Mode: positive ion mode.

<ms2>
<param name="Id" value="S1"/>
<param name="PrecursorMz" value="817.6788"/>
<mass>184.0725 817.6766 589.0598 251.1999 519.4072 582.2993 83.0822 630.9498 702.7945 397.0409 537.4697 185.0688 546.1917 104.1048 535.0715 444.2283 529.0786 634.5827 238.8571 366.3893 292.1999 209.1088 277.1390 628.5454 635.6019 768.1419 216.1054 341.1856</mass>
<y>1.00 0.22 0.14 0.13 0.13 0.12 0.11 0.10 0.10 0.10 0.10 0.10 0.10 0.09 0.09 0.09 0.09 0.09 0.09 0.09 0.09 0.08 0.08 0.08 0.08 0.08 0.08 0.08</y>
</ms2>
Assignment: A weak lead: PC O-38:2, C46H90NO7P, [M+NH4]+. Observed at 377 s.

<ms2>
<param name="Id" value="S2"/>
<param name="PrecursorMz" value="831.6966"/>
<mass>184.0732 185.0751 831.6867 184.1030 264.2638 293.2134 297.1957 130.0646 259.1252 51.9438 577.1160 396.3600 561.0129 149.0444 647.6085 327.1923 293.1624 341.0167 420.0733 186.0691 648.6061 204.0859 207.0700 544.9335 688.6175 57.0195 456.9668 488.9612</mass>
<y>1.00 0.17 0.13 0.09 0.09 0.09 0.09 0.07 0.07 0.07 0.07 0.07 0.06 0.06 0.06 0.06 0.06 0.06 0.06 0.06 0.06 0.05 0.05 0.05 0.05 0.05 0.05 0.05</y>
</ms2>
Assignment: A weak lead: SM 42:1;O3, C47H95N2O7P, [M+H]+. Observed at 384 s.

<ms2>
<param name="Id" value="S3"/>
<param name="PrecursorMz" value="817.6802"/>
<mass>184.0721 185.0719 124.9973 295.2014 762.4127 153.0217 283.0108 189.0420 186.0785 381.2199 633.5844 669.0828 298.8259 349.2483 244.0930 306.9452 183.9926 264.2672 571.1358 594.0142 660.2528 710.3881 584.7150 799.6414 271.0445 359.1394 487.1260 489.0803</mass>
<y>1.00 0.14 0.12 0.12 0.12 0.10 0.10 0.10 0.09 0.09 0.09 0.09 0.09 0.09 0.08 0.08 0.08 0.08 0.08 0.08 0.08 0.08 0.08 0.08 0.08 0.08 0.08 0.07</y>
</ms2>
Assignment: Likely the lipid PC O-38:2 (C46H90NO7P, [M+NH4]+). Observed at 388 s.

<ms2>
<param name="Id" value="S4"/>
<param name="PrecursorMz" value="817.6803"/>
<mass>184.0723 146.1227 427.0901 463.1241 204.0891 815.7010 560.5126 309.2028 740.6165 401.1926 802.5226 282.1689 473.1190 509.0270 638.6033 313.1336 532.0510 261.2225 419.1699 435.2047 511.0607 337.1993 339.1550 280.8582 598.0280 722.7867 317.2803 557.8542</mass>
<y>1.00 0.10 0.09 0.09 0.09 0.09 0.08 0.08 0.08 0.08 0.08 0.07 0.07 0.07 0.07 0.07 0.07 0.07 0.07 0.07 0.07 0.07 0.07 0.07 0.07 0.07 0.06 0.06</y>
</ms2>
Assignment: A weak lead: PC O-38:2, C46H90NO7P, [M+NH4]+. Observed at 390 s.

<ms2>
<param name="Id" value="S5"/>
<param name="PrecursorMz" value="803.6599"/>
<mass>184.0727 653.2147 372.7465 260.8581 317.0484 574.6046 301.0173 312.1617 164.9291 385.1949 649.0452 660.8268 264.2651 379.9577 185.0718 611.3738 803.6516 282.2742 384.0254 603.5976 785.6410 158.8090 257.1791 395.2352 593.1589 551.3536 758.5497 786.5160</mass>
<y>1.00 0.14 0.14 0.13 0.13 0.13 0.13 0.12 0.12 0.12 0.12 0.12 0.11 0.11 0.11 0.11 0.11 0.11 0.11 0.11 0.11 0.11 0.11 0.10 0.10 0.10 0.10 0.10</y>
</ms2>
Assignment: Ion formula probably C45H92N2O7P+. This scan alone may not settle the call. Observed at 401 s.

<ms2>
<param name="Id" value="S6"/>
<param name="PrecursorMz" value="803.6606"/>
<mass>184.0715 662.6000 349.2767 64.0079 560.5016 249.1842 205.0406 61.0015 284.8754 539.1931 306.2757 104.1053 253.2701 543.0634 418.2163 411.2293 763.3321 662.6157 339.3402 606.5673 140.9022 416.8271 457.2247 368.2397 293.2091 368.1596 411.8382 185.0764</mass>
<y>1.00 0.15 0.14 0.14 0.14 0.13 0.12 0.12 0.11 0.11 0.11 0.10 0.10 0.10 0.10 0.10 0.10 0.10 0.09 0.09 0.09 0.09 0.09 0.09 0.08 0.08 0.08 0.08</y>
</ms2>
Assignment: Ion formula probably C45H92N2O7P+. This scan alone may not settle the call. Observed at 402 s.

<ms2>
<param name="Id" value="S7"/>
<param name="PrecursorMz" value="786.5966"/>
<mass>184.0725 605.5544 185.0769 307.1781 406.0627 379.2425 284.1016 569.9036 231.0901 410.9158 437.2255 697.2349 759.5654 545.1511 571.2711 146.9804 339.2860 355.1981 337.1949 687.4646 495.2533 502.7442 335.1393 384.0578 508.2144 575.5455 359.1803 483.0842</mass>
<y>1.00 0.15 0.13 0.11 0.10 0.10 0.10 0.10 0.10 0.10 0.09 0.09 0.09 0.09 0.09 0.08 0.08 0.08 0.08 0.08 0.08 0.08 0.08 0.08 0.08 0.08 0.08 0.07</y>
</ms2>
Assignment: Ion formula probably C44H85NO8P+. Class: Glycerophospholipids. This scan alone may not settle the call. Observed at 412 s.

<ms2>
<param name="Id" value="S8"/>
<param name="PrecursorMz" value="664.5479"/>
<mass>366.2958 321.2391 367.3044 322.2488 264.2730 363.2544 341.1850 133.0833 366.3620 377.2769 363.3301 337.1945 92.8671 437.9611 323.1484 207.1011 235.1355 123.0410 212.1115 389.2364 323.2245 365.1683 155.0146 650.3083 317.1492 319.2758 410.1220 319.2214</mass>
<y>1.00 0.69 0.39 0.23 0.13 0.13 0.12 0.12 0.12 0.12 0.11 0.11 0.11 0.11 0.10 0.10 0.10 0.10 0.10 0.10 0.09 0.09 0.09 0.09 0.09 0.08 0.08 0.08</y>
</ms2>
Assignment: Ion formula probably C40H74NO6+. This scan alone may not settle the call. Observed at 467 s.

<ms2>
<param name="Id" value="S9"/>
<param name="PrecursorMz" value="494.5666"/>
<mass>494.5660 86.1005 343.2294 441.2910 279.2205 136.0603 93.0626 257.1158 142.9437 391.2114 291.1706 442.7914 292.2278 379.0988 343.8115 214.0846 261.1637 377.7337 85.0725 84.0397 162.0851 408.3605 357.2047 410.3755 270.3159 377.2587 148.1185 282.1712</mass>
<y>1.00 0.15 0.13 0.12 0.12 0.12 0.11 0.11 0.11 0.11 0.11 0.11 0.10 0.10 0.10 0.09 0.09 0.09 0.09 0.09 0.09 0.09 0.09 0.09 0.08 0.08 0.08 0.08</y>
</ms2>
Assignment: Ion formula probably C34H72N+. This scan alone may not settle the call. Some main peaks are unassigned, so the spectrum may be mixed. Observed at 478 s.

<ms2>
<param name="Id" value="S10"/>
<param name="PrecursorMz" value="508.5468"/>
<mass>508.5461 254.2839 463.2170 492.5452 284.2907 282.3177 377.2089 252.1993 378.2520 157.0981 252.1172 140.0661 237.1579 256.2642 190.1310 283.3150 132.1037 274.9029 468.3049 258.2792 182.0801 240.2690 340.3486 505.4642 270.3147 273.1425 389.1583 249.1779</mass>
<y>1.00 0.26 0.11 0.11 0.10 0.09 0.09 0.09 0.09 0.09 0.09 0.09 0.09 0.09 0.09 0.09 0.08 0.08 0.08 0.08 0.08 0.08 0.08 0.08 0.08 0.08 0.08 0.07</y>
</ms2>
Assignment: Ion formula probably C34H70NO+. This scan alone may not settle the call. Observed at 509 s.

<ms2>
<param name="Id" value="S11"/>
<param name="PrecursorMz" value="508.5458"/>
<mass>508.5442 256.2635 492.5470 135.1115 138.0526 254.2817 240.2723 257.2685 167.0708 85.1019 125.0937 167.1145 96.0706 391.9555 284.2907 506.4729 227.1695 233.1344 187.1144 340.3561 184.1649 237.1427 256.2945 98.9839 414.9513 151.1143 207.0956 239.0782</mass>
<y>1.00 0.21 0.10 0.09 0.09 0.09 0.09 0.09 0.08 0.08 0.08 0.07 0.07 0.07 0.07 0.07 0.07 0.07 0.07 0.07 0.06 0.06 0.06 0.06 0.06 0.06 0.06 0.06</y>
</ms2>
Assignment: Ion formula probably C34H70NO+. Observed at 513 s.

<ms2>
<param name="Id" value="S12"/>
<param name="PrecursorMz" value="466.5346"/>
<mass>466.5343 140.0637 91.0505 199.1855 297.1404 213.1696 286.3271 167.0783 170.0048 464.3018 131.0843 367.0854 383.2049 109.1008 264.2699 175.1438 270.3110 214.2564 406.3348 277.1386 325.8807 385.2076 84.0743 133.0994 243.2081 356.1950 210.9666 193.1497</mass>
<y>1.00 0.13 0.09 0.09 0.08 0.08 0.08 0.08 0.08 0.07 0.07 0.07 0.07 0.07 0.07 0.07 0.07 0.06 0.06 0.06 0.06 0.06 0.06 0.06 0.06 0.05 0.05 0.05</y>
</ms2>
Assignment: Ion formula C32H68N+; adduct and structure open. This scan alone may not settle the call. Observed at 533 s.

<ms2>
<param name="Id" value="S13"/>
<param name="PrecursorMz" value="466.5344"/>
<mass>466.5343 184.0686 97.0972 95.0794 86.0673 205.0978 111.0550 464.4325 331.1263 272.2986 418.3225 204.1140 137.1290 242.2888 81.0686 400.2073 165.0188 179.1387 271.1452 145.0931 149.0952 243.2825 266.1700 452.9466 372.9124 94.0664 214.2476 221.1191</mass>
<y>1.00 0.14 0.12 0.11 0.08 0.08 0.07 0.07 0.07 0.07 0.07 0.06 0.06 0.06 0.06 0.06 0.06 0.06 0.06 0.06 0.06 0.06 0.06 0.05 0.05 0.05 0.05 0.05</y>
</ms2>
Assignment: Ion formula probably C32H68N+. Observed at 535 s.

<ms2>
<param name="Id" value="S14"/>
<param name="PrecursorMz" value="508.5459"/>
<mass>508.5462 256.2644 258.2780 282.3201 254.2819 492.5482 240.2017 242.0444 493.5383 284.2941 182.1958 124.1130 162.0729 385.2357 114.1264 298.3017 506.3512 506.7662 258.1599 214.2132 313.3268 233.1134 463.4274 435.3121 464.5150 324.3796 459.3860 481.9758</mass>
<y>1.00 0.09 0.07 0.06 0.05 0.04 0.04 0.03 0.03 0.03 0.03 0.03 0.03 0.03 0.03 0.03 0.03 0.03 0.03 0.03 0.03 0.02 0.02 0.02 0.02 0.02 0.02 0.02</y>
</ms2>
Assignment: Ion formula probably C34H70NO+. Observed at 548 s.

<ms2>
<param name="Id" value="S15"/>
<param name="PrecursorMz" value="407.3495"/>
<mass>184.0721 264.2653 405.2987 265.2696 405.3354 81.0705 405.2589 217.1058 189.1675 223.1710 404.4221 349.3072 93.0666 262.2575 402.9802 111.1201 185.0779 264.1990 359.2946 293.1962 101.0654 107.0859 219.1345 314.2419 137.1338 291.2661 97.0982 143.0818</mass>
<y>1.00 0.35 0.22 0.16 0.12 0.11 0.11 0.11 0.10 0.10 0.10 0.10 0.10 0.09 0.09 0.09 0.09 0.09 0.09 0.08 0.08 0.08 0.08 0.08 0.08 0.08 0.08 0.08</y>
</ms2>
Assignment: Fragments with one fitting formula: 107.0859 C8H11+, 81.0705 C6H9+. Observed at 604 s.

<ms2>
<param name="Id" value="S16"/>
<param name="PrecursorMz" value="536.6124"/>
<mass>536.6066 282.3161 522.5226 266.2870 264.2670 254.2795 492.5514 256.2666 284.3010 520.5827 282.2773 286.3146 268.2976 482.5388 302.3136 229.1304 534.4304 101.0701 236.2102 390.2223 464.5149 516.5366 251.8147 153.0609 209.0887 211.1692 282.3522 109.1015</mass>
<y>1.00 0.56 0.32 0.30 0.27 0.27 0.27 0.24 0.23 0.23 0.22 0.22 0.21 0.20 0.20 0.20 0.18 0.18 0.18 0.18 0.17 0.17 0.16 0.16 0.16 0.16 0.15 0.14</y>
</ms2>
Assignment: Fragments with one fitting formula: 109.1015 C8H13+, 101.0701 C4H9N2O+. Observed at 615 s.

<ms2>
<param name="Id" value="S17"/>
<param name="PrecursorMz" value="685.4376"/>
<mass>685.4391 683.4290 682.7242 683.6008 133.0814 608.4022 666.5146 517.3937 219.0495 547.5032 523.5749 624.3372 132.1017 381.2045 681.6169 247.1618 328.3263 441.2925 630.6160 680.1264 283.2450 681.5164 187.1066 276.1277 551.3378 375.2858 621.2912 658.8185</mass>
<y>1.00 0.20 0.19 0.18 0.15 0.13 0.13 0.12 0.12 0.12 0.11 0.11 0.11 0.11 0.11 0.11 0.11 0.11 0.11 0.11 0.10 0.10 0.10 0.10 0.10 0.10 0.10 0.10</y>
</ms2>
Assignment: Ion formula probably C42H63NaO4P+. Another ion of the same compound would help confirm this. Observed at 646 s.

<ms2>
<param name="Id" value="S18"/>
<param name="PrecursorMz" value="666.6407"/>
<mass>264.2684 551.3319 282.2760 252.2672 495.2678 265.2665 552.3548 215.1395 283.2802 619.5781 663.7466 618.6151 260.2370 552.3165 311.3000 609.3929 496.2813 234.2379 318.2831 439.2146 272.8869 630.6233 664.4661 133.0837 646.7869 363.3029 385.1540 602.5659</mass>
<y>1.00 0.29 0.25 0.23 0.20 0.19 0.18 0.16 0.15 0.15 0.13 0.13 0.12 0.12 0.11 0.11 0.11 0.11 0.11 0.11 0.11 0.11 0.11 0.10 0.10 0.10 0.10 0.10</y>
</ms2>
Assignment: Ion C42H84NO4+, likely [M+H]+ of C42H83NO4; structure open. Some main peaks are unassigned, so the spectrum may be mixed. Observed at 647 s.

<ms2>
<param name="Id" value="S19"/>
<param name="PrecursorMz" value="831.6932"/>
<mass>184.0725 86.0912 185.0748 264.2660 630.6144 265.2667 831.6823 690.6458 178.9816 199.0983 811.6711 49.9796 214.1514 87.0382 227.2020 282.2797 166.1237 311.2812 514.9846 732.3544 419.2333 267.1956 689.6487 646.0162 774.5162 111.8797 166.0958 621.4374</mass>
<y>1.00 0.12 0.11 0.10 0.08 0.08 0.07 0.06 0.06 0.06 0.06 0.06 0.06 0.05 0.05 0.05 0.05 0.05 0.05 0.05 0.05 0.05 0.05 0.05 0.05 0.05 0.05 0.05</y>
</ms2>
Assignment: A weak lead: SM 42:1;O3, C47H95N2O7P, [M+H]+. Observed at 678 s.

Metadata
Mass spectrometer: maXis
Study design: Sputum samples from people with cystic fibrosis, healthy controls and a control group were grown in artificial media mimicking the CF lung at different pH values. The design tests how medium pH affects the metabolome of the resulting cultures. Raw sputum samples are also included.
This injection: run type: blank
Dataset: WinCF pH Experiments
Tags: cystic fibrosis
MassIVE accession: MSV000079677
